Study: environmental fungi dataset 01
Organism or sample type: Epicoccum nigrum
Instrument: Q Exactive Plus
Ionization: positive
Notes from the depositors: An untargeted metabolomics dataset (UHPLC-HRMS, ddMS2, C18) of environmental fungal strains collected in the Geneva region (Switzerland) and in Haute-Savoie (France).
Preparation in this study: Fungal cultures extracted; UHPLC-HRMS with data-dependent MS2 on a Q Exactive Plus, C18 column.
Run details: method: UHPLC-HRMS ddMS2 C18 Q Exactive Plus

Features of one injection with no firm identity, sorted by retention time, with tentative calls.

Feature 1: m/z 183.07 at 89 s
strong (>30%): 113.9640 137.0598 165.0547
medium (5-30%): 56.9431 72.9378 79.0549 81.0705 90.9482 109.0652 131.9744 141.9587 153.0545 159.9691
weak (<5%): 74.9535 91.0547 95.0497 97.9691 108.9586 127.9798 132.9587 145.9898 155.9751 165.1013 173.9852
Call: By mass alone: 109.0652 C7H9O+.

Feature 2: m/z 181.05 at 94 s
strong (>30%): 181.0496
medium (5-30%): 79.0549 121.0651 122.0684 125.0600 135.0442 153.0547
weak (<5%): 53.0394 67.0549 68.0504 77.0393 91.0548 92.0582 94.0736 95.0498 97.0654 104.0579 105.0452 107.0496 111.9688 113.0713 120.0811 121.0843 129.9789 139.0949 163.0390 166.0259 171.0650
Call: By mass alone: 153.0547 C8H9O3+, 125.0600 C7H9O2+, 121.0651 C8H9O+, 107.0496 C7H7O+, 95.0498 C6H7O+.

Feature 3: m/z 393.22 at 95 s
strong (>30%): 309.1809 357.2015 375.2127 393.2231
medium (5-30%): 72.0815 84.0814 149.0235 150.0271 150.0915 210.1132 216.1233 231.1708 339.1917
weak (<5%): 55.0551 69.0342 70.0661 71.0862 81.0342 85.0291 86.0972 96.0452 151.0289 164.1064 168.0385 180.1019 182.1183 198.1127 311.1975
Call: By mass alone: 150.0915 C9H12NO+, 84.0814 C5H10N+.
